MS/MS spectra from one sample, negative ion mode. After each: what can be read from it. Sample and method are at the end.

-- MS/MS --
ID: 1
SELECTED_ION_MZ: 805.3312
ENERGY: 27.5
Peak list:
59.0138 | 33 C2H3O2-
71.0138 | 23 C3H3O2-
89.0246 | 13 C3H5O3-
120.0819 | 13 C8H10N-
122.0616 | 22 C7H8NO-
134.0614 | 32 C8H8NO-
279.1139 | 30 C17H15N2O2-
773.3050 | 100 C40H45N4O12- (CH4O lost)
774.3090 | 29
805.3301 | 46 precursor
-> Tentatively C=CC1=C(C)C(Cc2[nH]c(C3c4[nH]c(Cc5[nH]c(C=O)c(C)c5CCOC5OC(CO)C(O)C(O)C5O)c(C)c4C(=O)C3C(=O)OC)c(CCC(=O)O)c2C)NC1=O or a related isomer (C41H50N4O13, [M-H]-). Likely class: Tetrapyrroles and derivatives.
Structure candidates for C41H50N4O13 [M-H]-, most likely first: C=CC1=C(C)C(Cc2[nH]c(C3c4[nH]c(Cc5[nH]c(C=O)c(C)c5CCOC5OC(CO)C(O)C(O)C5O)c(C)c4C(=O)C3C(=O)OC)c(CCC(=O)O)c2C)NC1=O (62%) | something else (38%)

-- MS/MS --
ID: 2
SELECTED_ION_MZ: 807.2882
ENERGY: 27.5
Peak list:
150.0326 | 19 C8H6O3-•
195.0663 | 15 C10H11O4-
278.0580 | 15
306.0537 | 14 C18H10O5-•
321.0774 | 38 C19H13O5-
325.0719 | 25 C18H13O6-
337.0716 | 30 C19H13O6-
340.0952 | 24 C19H16O6-•
355.1193 | 58 C20H19O6-
367.1193 | 100 C21H19O6-
-> Ion C42H47O16-, likely [M-H]- of C42H48O16; structure open. Likely class: 2-arylbenzofuran flavonoids.

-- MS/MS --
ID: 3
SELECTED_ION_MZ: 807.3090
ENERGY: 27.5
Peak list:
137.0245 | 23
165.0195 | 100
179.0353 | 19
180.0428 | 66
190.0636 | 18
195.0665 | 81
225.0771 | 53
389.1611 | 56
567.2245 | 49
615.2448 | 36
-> Unknown.

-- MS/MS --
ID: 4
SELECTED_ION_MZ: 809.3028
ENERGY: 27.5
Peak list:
122.0377 | 17 C7H6O2-•
149.0247 | 33 C8H5O3-
150.0325 | 100 C8H6O3-•
151.0404 | 19 C8H7O3-
165.0559 | 89 C9H9O3-
179.0715 | 9 C10H11O3-
181.0509 | 9 C9H9O4-
195.0664 | 50 C10H11O4-
417.1560 | 9 C22H25O8-
565.2083 | 20 C31H33O10-
-> Tentatively COc1cc(C(O)C(CO)Oc2c(OC)cc(C3OCC4C(c5cc(OC)c(OC(CO)C(O)c6ccc(O)c(OC)c6)c(OC)c5)OCC34)cc2OC)ccc1O or a related isomer (C42H50O16, [M-H]-).
Structure candidates for C42H50O16 [M-H]-, most likely first: COc1cc(C(O)C(CO)Oc2c(OC)cc(C3OCC4C(c5cc(OC)c(OC(CO)C(O)c6ccc(O)c(OC)c6)c(OC)c5)OCC34)cc2OC)ccc1O (17%) | COc1cc(C(O)C(CO)Oc2ccc(C(O)C(CO)Oc3c(OC)cc(C4OCC5C(c6cc(OC)c(O)c(OC)c6)OCC45)cc3OC)cc2OC)ccc1O (8%) | COc1cc(C(O)C(CO)Oc2c(OC)cc(C3OCC4C(c5cc(OC)c(OC(CO)C(O)c6cccc(O)c6OC)c(OC)c5)OCC34)cc2OC)ccc1O (3%) | something else (72%)

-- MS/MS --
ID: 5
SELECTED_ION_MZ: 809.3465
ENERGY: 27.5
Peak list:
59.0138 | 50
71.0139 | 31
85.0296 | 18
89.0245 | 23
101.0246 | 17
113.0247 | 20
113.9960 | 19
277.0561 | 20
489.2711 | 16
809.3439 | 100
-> Low-mass fragments fit 113.0247 C5H5O3-, 101.0246 C4H5O3-, 89.0245 C3H5O3-, 85.0296 C4H5O2-, 71.0139 C3H3O2-, 59.0138 C2H3O2-. Often a marker: 113.0247 (hexuronic acid or hexose fragment), 89.0245 (lactate); isomers are possible.

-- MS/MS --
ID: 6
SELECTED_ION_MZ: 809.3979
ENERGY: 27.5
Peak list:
59.0138 | 9 C2H3O2-
71.0139 | 19 C3H3O2-
73.0295 | 8 C3H5O2-
85.0296 | 12 C4H5O2-
87.0089 | 10 C3H3O3-
425.3067 | 17 C28H41O3-
439.2858 | 56 C28H39O4-
440.2888 | 12
487.3081 | 13 C29H43O6-
809.3979 | 100 precursor
-> Best ion formula, uncertain: C41H61O16-.

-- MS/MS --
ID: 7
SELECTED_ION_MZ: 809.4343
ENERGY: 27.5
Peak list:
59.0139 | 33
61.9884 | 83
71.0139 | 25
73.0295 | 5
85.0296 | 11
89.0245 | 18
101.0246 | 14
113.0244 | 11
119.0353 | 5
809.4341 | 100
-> Low-mass fragments fit 119.0353 C4H7O4-, 113.0244 C5H5O3-, 101.0246 C4H5O3-, 89.0245 C3H5O3-, 85.0296 C4H5O2-, 73.0295 C3H5O2-, 71.0139 C3H3O2-, 59.0139 C2H3O2-. Often a marker: 89.0245 (lactate); isomers are possible.

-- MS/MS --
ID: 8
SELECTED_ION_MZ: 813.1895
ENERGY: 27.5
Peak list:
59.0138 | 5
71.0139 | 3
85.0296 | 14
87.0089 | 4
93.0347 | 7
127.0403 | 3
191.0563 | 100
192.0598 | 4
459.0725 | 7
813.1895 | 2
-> Low-mass fragments fit 93.0347 C6H5O-, 85.0296 C4H5O2-.

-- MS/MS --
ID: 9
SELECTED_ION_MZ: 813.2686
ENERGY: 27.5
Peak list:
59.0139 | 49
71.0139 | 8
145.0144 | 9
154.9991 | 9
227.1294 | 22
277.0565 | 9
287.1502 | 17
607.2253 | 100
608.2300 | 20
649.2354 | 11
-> Low-mass fragments fit 145.0144 C5H5O5-, 71.0139 C3H3O2-, 59.0139 C2H3O2-.

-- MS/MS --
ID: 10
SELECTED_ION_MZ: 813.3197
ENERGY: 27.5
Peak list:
59.0139 | 13 C2H3O2-
69.0666 | 3
71.0139 | 6 C3H3O2-
101.0246 | 4 C4H5O3-
317.2126 | 4 C20H29O3-
461.2549 | 8 C26H37O7-
479.2656 | 15 C26H39O8-
480.2682 | 4
521.2761 | 100 C28H41O9-
522.2794 | 20
-> Best ion formula, uncertain: C38H53O19-.

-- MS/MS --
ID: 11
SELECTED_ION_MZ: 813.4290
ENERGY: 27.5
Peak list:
59.0139 | 29 C2H3O2-
71.0139 | 20 C3H3O2-
73.0296 | 2 C3H5O2-
85.0296 | 7 C4H5O2-
89.0245 | 13 C3H5O3-
101.0246 | 12 C4H5O3-
113.0245 | 5 C5H5O3-
119.0350 | 4 C4H7O4-
285.0423 | 3
813.4287 | 100 precursor
-> Ion C41H65O16-, likely [M-H]- of C41H66O16; structure open.

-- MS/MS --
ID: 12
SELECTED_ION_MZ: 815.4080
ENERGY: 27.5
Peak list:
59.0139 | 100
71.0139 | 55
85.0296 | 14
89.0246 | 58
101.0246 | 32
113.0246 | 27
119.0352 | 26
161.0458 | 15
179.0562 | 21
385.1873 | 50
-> Low-mass fragments fit 161.0458 C6H9O5-, 119.0352 C4H7O4-, 113.0246 C5H5O3-, 101.0246 C4H5O3-, 89.0246 C3H5O3-, 85.0296 C4H5O2-, 71.0139 C3H3O2-, 59.0139 C2H3O2-. Often a marker: 113.0246 (hexuronic acid or hexose fragment), 89.0246 (lactate); isomers are possible.

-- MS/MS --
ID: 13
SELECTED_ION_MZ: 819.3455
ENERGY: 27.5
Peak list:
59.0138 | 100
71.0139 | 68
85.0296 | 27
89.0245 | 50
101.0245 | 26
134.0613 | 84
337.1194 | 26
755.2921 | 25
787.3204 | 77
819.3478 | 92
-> Mass differences fit CH4O to 787.3204. Low-mass fragments fit 101.0245 C4H5O3-, 89.0245 C3H5O3-, 85.0296 C4H5O2-, 71.0139 C3H3O2-, 59.0138 C2H3O2-. Often a marker: 89.0245 (lactate); isomers are possible.

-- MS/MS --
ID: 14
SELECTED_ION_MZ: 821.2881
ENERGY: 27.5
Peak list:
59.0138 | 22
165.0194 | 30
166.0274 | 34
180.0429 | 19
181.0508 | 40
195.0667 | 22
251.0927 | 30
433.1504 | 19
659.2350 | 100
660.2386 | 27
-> Mass differences fit C6H10O5 to 659.2350. Low-mass fragments fit 59.0138 C2H3O2-.

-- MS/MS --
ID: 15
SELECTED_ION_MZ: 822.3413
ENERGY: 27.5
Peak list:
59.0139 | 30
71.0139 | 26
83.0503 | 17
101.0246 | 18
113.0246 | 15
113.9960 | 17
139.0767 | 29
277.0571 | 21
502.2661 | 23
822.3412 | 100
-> Low-mass fragments fit 113.0246 C5H5O3-, 101.0246 C4H5O3-, 83.0503 C5H7O-, 71.0139 C3H3O2-, 59.0139 C2H3O2-. Often a marker: 113.0246 (hexuronic acid or hexose fragment); isomers are possible.

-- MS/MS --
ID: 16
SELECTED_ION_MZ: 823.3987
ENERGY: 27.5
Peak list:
59.0138 | 100 C2H3O2-
71.0139 | 33 C3H3O2-
85.0296 | 16 C4H5O2-
89.0244 | 16 C3H5O3-
101.0245 | 16 C4H5O3-
113.0245 | 25 C5H5O3-
615.3799 | 10
633.3860 | 40 C32H57O12-
634.3901 | 11
651.4024 | 12
-> Best ion formula, uncertain: C38H63O19-.

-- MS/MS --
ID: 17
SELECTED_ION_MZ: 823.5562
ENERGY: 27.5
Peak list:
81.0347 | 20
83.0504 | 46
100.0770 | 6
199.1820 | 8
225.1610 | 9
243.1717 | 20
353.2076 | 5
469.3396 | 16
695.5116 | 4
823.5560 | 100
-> Low-mass fragments fit 100.0770 C5H10NO-, 83.0504 C5H7O-, 81.0347 C5H5O-.

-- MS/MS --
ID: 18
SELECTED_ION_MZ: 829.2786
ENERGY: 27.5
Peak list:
59.0139 | 24 C2H3O2-
71.0139 | 18 C3H3O2-
89.0246 | 18 C3H5O3-
158.0376 | 18 C10H6O2-•
179.0563 | 16 C6H11O6-
280.0742 | 22 C17H12O4-•
292.0744 | 19 C18H12O4-•
295.0979 | 40 C18H15O4-
307.0980 | 45 C19H15O4-
325.1085 | 100 C19H17O5-
-> Best ion formula, uncertain: C37H49O21-.

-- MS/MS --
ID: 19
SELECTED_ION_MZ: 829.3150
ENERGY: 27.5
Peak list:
59.0139 | 100 C2H3O2-
71.0139 | 12 C3H3O2-
73.0296 | 13 C3H5O2-
83.0141 | 4
85.0299 | 3
89.0248 | 2
101.0245 | 12 C4H5O3-
113.0246 | 6 C5H5O3-
149.0462 | 2
161.0457 | 5 C6H9O5-
-> Best ion formula, uncertain: C38H53O20-.

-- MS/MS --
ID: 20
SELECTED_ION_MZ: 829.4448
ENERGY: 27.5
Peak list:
59.0139 | 55 C2H3O2-
71.0139 | 59 C3H3O2-
85.0296 | 25 C4H5O2-
89.0245 | 28 C3H5O3-
101.0246 | 39 C4H5O3-
113.0246 | 27 C5H5O3-
285.0409 | 51 C15H9O6-
667.3927 | 22 C32H59O14-
673.2142 | 13
829.4454 | 100 precursor
-> Ion C38H69O19-, likely [M-H]- of C38H70O19; structure open.

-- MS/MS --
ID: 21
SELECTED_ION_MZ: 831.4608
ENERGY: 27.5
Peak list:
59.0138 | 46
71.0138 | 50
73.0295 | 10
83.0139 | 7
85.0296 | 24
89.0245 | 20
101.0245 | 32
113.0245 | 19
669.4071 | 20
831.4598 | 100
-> Low-mass fragments fit 113.0245 C5H5O3-, 101.0245 C4H5O3-, 89.0245 C3H5O3-, 85.0296 C4H5O2-, 83.0139 C4H3O2-, 73.0295 C3H5O2-, 71.0138 C3H3O2-, 59.0138 C2H3O2-. Often a marker: 113.0245 (hexuronic acid or hexose fragment), 89.0245 (lactate); isomers are possible.

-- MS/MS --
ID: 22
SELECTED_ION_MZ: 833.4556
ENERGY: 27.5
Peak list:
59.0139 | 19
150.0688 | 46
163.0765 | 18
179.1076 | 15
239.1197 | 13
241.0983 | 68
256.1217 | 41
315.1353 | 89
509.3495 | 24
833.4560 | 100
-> Mass differences fit C12H20O10 to 509.3495. Low-mass fragments fit 59.0139 C2H3O2-.

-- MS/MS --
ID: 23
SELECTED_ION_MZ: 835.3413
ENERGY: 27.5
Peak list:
59.0139 | 32 C2H3O2-
71.0139 | 17 C3H3O2-
89.0246 | 15 C3H5O3-
134.0615 | 33 C8H8NO-
666.2303 | 32 C33H36N3O12-
771.2899 | 57 C40H43N4O12- (C2H8O2 lost)
772.2911 | 19
803.3155 | 100 C41H47N4O13- (CH4O lost)
804.3199 | 33
835.3405 | 17 precursor
-> Best ion formula, uncertain: C42H51N4O14-.

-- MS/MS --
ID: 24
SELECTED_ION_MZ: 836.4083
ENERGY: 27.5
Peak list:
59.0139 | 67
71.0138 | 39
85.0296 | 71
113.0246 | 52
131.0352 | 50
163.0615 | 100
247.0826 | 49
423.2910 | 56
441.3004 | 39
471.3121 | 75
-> Low-mass fragments fit 163.0615 C6H11O5-, 131.0352 C5H7O4-, 113.0246 C5H5O3-, 85.0296 C4H5O2-, 71.0138 C3H3O2-, 59.0139 C2H3O2-. Often a marker: 113.0246 (hexuronic acid or hexose fragment); isomers are possible.

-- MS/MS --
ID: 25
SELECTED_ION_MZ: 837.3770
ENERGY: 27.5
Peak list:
59.0139 | 11 C2H3O2-
71.0139 | 16 C3H3O2-
75.0089 | 12 C2H3O3-
85.0297 | 17 C4H5O2-
91.0555 | 8 C7H7-
113.0247 | 24 C5H5O3-
249.0620 | 20 C9H13O8-
267.0724 | 59 C9H15O9-
385.1145 | 100 C17H21O10-
386.1179 | 11
-> Best ion formula, uncertain: C38H61O20-.

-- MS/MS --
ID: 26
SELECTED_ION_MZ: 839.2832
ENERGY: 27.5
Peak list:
59.0139 | 30 C2H3O2-
71.0139 | 37 C3H3O2-
85.0296 | 22 C4H5O2-
89.0246 | 19 C3H5O3-
99.0089 | 14 C4H3O3-
99.0453 | 57 C5H7O2-
101.0246 | 28 C4H5O3-
113.0247 | 29 C5H5O3-
161.0457 | 24 C6H9O5-
323.0986 | 100 C12H19O10-
-> Best ion formula, uncertain: C35H51O23-.

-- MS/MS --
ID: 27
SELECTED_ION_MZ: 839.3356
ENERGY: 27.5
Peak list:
59.0139 | 64 C2H3O2-
61.9884 | 41
71.0139 | 52 C3H3O2-
85.0296 | 27 C4H5O2-
89.0245 | 25 C3H5O3-
99.0454 | 96 C5H7O2-
197.1185 | 30 C11H17O3-
241.1083 | 62 C12H17O5-
547.2048 | 46 C24H35O14-
839.3343 | 100 precursor
-> Best ion formula, uncertain: C40H55O19-.

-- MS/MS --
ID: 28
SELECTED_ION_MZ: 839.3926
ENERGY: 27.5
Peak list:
59.0139 | 100 C2H3O2-
71.0139 | 55 C3H3O2-
85.0296 | 27 C4H5O2-
89.0245 | 17 C3H5O3-
101.0245 | 29 C4H5O3-
113.0247 | 34 C5H5O3-
631.3718 | 32 C32H55O12-
649.3821 | 65 C32H57O13-
667.3904 | 19
709.4028 | 26 C34H61O15-
-> Best ion formula, uncertain: C38H63O20-.

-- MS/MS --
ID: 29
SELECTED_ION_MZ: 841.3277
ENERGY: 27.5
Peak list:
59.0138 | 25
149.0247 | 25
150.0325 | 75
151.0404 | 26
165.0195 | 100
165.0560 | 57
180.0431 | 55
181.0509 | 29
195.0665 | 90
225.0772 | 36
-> Low-mass fragments fit 59.0138 C2H3O2-.

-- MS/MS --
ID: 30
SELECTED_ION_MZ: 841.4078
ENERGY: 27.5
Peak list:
59.0139 | 100 C2H3O2-
71.0139 | 42 C3H3O2-
85.0295 | 20 C4H5O2-
101.0244 | 17 C4H5O3-
113.0246 | 26 C5H5O3-
165.0194 | 14 C8H5O4-
633.3851 | 29 C32H57O12-
651.3968 | 53 C32H59O13-
711.4188 | 20 C34H63O15-
841.4089 | 16 precursor
-> Best ion formula, uncertain: C38H65O20-.

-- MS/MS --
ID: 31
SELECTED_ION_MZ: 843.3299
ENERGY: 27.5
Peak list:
59.0139 | 100 C2H3O2-
71.0139 | 12 C3H3O2-
73.0295 | 9 C3H5O2-
85.0296 | 3
89.0246 | 4
101.0246 | 10 C4H5O3-
113.0247 | 5 C5H5O3-
161.0455 | 4 C6H9O5-
387.2020 | 6
429.2135 | 11 C21H33O9-
-> Best ion formula, uncertain: C39H55O20-.

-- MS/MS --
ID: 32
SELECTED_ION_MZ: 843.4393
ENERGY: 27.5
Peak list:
59.0139 | 34 C2H3O2-
71.0139 | 22 C3H3O2-
72.9930 | 2 C2HO3-
73.0295 | 4 C3H5O2-
85.0296 | 8 C4H5O2-
89.0246 | 12 C3H5O3-
101.0245 | 13 C4H5O3-
113.0246 | 6 C5H5O3-
119.0350 | 4 C4H7O4-
843.4390 | 100 precursor
-> Tentatively CC1(C)CC2C3=CCC4C5(C)CCC(OC6OC(C(=O)O)C(O)C(O)C6OC6OC(CO)C(O)C(O)C6O)C(C)(C)C5CCC4(C)C3(C)C(O)C(O)C2(CO)C(O)C1O or a related isomer (C42H68O17, [M-H]-).

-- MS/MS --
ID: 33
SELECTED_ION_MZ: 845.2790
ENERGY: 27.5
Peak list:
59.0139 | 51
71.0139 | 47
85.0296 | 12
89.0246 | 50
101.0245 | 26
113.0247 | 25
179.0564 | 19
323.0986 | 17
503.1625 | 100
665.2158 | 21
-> Mass differences fit C6H12O6 to 665.2158. Low-mass fragments fit 113.0247 C5H5O3-, 101.0245 C4H5O3-, 89.0246 C3H5O3-, 85.0296 C4H5O2-, 71.0139 C3H3O2-, 59.0139 C2H3O2-. Often a marker: 113.0247 (hexuronic acid or hexose fragment), 89.0246 (lactate); isomers are possible.

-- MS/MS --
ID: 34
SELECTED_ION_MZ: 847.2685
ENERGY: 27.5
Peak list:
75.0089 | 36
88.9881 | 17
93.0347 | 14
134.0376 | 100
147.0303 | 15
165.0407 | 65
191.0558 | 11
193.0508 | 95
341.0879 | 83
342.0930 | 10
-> Low-mass fragments fit 147.0303 C5H7O5-, 93.0347 C6H5O-, 75.0089 C2H3O3-.

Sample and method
Species named by the depositors: Platycodon grandiflorus
Instrument: Q Exactive
Project: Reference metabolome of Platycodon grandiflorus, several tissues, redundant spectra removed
